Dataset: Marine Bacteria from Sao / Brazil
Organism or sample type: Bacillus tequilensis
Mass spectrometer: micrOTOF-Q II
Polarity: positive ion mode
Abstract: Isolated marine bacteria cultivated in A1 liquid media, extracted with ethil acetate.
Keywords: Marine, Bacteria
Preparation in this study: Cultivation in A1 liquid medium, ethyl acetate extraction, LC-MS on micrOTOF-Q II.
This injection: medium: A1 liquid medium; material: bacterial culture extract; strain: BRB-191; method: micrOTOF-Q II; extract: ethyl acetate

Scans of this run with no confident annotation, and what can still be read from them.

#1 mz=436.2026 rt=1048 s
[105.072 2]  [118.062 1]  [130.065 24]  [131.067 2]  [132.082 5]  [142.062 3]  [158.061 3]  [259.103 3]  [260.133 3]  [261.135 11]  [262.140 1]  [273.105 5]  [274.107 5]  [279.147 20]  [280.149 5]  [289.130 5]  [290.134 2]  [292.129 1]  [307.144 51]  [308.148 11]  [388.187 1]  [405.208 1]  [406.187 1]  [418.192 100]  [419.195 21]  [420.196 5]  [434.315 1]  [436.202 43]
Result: Tentative composition C28H26N3O2+. (p = 0.69).
Peak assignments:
  436.202: C28H26N3O2+ precursor
  418.192: C28H24N3O+ (loss of H2O)
  289.130: C19H17N2O+ (loss of C9H9NO)
  279.147: C18H19N2O+ (loss of C10H7NO)
  261.135: C18H17N2+ (loss of C10H9NO2)
  132.082: C9H10N+
  130.065: C9H8N+
Chance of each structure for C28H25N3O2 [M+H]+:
  0.16 Cc1cc(CO)c2cccc(Cc3cccc(NC(=O)Cc4c[nH]c5ccccc45)c3)c2n1
  0.84 not listed

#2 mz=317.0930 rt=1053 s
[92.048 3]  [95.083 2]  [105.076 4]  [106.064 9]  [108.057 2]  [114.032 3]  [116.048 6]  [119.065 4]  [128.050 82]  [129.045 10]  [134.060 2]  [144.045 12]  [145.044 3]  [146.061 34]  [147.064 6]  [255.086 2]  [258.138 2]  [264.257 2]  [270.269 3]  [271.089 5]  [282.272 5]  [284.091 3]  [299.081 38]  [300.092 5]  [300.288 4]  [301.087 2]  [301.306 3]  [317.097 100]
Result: Losses from the precursor: H2O to 299.081. Tentative formulas, best first: C16H14FN2O4+ (score 0.74, explains 84%). The first would be C16H13FN2O4 as [M+H]+. Assuming C16H14FN2O4+: peaks explained: 299.081 C16H12FN2O3+, 271.089 C15H12FN2O2+, 116.048 C8H6N+.

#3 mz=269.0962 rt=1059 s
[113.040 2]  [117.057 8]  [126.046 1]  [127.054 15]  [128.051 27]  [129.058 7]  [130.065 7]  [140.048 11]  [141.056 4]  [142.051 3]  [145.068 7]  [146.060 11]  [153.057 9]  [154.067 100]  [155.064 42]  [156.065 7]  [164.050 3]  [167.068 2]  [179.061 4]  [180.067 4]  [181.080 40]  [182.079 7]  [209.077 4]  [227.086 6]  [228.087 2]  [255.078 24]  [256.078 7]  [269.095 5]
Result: Small ions: 127.054 C10H7+. Tentative formulas, best first: C12H17N2O3S+ (score 0.50, explains 93%).

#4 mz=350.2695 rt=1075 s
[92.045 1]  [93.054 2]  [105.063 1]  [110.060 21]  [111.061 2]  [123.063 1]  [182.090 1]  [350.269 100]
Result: Tentative composition C21H36NO3+. (p = 0.83).
Peak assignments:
  350.269: C21H36NO3+ precursor
  110.060: C6H8NO+
  93.054: C3H9O3+

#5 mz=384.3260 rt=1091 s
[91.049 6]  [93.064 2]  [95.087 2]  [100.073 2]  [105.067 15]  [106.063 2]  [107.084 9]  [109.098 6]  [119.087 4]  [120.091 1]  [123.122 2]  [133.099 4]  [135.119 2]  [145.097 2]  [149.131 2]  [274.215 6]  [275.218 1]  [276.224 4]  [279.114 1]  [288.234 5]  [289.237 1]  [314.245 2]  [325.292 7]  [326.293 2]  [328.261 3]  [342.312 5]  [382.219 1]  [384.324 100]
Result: Composition C26H42NO+; not identified further. Another ion of the same compound would help confirm this.

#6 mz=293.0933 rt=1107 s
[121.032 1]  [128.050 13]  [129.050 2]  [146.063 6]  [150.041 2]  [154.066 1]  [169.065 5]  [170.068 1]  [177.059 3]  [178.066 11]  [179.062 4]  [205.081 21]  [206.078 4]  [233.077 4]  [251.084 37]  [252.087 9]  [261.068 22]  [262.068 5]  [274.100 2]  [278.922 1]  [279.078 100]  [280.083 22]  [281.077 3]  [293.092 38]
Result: Losses from the precursor: C2H2O to 251.084.

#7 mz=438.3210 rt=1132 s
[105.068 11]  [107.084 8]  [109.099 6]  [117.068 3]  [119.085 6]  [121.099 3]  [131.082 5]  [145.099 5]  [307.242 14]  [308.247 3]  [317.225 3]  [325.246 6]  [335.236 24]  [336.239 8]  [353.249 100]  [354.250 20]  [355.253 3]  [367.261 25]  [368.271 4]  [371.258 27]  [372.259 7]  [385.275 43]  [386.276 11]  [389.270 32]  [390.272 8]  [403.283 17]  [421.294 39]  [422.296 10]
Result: [M+NH4]+ of C25H40O5; a weak lead is COC(=O)CCC(C)C1CCC2C3C(O)CC4CC(O)CCC4(C)C3CC(=O)C12C or something close to it. (p = 0.57).
Peak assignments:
  421.294: C25H41O5+ (loss of NH3)
  403.283: C25H39O4+ (loss of H2O + NH3)
  389.270: C24H37O4+ (loss of CH7NO)
  385.275: C25H37O3+ (loss of 2 H2O + NH3)
  371.258: C24H35O3+ (loss of CH9NO2)
  367.261: C25H35O2+ (loss of H9NO3)
  353.249: C24H33O2+ (loss of CH11NO3)
  335.236: C24H31O+ (loss of CH13NO4)
  307.242: C23H31+ (loss of C2H13NO5)
  145.099: C11H13+
  119.085: C9H11+
  109.099: C8H13+
  107.084: C8H11+
  105.068: C8H9+
Chance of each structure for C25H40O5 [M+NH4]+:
  0.18 COC(=O)CCC(C)C1CCC2C3C(O)CC4CC(O)CCC4(C)C3CC(=O)C12C
  0.06 COC(=O)CCC(C)C1CCC2C3CCC4CC(O)CCC4(C)C3C(=O)C(O)C12C
  0.76 not listed

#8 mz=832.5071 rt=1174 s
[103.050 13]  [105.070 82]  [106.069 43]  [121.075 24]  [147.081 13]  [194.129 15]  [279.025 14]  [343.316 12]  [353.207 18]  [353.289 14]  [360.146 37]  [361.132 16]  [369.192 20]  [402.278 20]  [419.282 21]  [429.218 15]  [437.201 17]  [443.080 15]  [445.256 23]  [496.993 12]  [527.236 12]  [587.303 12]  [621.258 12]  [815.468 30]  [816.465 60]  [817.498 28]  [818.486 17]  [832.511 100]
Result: Small ions: 105.070 C8H9+.

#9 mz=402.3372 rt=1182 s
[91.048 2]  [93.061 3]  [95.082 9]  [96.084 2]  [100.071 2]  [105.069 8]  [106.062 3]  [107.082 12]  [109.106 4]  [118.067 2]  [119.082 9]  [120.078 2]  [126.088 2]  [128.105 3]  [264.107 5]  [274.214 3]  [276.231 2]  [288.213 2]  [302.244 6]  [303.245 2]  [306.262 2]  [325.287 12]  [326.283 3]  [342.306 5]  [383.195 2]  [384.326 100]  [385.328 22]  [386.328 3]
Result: C26H44NO2+; most likely C26H43NO2 as [M+H]+. No structure assigned. (p = 0.74).
Peak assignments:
  384.326: C26H42NO+ (loss of H2O)
  325.287: C24H37+ (loss of C2H7NO2)
  302.244: C20H32NO+ (loss of C6H12O)
  105.069: C8H9+

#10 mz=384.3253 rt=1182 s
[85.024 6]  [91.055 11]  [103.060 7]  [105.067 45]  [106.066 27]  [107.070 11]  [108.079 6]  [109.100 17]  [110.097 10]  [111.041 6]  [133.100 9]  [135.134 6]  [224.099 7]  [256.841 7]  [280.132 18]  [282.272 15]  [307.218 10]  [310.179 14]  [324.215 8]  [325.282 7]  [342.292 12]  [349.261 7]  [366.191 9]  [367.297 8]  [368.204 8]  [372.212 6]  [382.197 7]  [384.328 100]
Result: Composition C26H42NO+; not identified further. Another ion of the same compound would help confirm this.

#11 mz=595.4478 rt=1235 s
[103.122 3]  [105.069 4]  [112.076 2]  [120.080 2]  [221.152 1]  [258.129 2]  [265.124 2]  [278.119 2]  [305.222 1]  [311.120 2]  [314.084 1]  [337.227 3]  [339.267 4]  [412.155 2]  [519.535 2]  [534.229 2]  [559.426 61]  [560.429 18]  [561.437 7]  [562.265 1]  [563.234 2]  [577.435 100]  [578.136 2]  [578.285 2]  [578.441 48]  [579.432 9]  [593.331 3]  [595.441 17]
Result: C37H59N2O4+; most likely C37H58N2O4 as [M+H]+. No structure assigned. A better scan would help confirm this. (p = 0.84).
Peak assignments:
  595.441: C37H59N2O4+ precursor
  577.435: C37H57N2O3+ (loss of H2O)
  559.426: C37H55N2O2+ (loss of 2 H2O)
Chance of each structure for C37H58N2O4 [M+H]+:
  0.11 CC(CCC(=O)NCCCCCNC(=O)Cc1ccccc1)C1CCC2C3CCC4CC(O)CCC4(C)C3CC(O)C12C (in silico)
  0.89 not listed

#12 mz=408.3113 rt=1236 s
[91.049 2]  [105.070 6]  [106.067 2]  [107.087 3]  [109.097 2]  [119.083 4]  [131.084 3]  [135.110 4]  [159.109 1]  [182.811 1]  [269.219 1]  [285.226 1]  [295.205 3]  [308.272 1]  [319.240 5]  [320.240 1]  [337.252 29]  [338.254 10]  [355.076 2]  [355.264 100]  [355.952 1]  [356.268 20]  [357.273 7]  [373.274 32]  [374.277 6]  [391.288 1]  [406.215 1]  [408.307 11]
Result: [M+NH4]+ of C24H38O4; best candidate, uncertain: 3a,7k-chenodeoxy-cholic-acid, CC(CCC(=O)O)C1CCC2C3C(=O)CC4CC(O)CCC4(C)C3CCC12C. (p = 0.59).
Peak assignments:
  408.307: C24H42NO4+ precursor
  373.274: C24H37O3+ (loss of H2O + NH3)
  355.264: C24H35O2+ (loss of 2 H2O + NH3)
  337.252: C24H33O+ (loss of H9NO3)
  319.240: C24H31+ (loss of H11NO4)
  105.070: C8H9+
Chance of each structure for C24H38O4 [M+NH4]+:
  0.59 3a,7k-chenodeoxy-cholic-acid, CC(CCC(=O)O)C1CCC2C3C(=O)CC4CC(O)CCC4(C)C3CCC12C
  0.17 12alpha-hydroxy-3-oxo-5beta-cholan-24-oate, CC(CCC(=O)O)C1CCC2C3CCC4CC(=O)CCC4(C)C3CC(O)C12C
  0.05 CC(CCC(=O)O)C1CCC2C3CC(=O)C4CC(O)CCC4(C)C3CCC12C
  0.19 not listed

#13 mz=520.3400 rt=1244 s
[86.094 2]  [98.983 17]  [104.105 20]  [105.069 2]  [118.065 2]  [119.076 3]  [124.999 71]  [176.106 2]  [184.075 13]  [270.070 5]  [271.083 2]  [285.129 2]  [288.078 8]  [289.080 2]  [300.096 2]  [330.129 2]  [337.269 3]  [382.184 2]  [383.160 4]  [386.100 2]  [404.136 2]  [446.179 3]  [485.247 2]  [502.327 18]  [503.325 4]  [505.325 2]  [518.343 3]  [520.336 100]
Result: A weak lead: LPC 18:2, C26H50NO7P, [M+H]+. (p = 0.54).
Peak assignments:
  520.336: C26H51NO7P+ precursor
  502.327: C26H49NO6P+ (loss of H2O)
  337.269: C21H37O3+ (loss of C5H14NO4P)
  270.070: C8H17NO7P+
  184.075: C12H10NO+
  124.999: C2H6O4P+
  104.105: C5H14NO+
  98.983: H4O4P+

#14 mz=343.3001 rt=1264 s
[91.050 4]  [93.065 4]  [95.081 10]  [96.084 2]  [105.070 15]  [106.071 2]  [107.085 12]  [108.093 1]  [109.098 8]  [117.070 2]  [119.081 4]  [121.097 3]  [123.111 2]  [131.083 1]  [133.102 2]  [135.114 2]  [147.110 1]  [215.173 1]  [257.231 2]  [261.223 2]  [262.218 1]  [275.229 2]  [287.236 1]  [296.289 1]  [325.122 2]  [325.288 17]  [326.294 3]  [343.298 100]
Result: Tentative composition C24H39O+. (p = 0.65).
Peak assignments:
  343.298: C24H39O+ precursor
  325.288: C24H37+ (loss of H2O)
  287.236: C20H31O+ (loss of C4H8)
  261.223: C18H29O+ (loss of C6H10)
  133.102: C10H13+
  117.070: C9H9+
  107.085: C8H11+
  105.070: C8H9+

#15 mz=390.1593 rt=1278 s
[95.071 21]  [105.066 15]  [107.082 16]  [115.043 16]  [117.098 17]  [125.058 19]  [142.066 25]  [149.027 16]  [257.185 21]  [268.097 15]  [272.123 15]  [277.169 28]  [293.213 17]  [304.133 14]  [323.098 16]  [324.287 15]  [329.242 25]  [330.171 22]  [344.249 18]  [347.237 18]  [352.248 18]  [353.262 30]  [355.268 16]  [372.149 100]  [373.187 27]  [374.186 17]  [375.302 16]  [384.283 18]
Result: Losses from the precursor: H2O to 372.149. Tentative formulas, best first: C19H25N3O4P+ (score 0.08, explains 44%).
